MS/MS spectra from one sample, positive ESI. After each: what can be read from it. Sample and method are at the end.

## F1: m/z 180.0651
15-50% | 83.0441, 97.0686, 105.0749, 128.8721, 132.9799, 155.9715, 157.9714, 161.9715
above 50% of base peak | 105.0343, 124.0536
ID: Best ion formula, uncertain: C9H10NO3+. Much of the strong signal is not assigned to this ion. RT 85 s.

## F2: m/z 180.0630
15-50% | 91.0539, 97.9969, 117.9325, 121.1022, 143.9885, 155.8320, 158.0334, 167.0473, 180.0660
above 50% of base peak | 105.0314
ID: Precursor loses C2H5NO2 to 105.0314. RT 122 s.

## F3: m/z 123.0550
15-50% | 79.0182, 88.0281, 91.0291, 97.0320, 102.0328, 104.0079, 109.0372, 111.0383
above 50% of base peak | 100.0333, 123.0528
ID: Precursor loses CH4O to 91.0291. Low-mass fragments fit 79.0182 C5H3O+. RT 134 s.

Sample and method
Organism: Homo sapiens
Acquired on: maXis
Material: skin swab, palm
Extract: ethanol-water (1:1)
Method: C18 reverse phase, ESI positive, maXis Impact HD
Clinical group: healthy
Project: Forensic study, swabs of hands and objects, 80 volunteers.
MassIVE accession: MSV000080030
